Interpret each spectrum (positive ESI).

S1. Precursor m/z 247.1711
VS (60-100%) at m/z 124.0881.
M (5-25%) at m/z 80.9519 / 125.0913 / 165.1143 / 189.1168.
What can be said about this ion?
Best ion formula, uncertain: C16H23O2+. Retention 9.6 min.

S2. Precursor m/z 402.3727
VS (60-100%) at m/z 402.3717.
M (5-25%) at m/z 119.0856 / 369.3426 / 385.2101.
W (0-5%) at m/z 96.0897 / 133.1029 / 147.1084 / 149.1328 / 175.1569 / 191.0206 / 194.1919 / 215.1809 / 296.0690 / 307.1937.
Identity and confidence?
Best ion formula, uncertain: C27H48NO+. A better scan would help confirm this. Retention 9.4 min.

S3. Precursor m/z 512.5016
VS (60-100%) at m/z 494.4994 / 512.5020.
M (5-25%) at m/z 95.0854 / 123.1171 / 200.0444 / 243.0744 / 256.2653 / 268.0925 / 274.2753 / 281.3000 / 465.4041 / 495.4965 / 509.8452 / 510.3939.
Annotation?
Ion formula C32H66NO3+; adduct and structure open. A better scan would help confirm this. Retention 9.5 min.

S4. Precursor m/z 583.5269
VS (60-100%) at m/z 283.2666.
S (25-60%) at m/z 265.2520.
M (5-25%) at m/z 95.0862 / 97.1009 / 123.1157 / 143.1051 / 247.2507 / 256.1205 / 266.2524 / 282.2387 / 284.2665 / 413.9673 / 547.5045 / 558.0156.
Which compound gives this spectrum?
Ion formula C36H71O5+; adduct and structure open. A better scan would help confirm this. Some main peaks are unassigned, so the spectrum may be mixed. Retention 9.6 min.

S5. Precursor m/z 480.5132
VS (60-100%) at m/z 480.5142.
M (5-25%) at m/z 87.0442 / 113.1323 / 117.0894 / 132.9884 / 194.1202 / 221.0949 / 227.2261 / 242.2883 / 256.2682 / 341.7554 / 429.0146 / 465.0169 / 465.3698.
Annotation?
Best ion formula, uncertain: C32H66NO+. A better scan would help confirm this. Retention 9.5 min.

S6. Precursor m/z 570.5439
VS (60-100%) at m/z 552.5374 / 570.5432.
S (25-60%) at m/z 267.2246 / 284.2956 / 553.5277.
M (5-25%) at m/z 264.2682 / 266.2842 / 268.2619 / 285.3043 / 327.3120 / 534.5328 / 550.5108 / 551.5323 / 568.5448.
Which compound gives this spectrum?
Likely the lipid Cer 35:0;O3 (C35H71NO4, [M+H]+). Retention 9.5 min.
Annotated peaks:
  264.2682 C18H34N+
  266.2842 C18H36N+
  268.2619 C17H34NO+
  284.2956 C18H38NO+
  552.5374 C35H70NO3+ (loss of H2O)
  570.5432 C35H72NO4+ (precursor)

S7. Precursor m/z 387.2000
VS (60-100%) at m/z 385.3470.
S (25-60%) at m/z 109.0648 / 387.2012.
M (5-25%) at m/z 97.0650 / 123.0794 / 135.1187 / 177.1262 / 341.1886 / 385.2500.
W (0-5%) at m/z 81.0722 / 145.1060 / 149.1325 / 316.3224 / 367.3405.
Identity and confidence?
Best ion formula, uncertain: C19H31O8+. The call may need more than this one scan. Retention 9.5 min.

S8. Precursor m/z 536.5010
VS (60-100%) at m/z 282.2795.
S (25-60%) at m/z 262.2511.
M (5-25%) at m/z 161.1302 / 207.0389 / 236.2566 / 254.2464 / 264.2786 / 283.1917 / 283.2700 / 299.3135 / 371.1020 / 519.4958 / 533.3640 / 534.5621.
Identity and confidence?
Ion C34H66NO3+, likely [M+H]+ of C34H65NO3; structure open. A better scan would help confirm this. Retention 9.4 min.
Annotated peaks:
  254.2464 C16H32NO+
  262.2511 C18H32N+
  282.2795 C18H36NO+

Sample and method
Source: Homo sapiens
Mass spectrometer: maXis impact HD
Study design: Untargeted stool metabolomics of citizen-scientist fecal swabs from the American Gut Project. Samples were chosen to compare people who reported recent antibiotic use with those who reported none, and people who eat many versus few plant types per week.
Material: stool (fecal swab)
Method: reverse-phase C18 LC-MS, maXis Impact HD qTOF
Extract: 90% ethanol-water
Title: American Gut Phase 1 - Metabolomics
Repository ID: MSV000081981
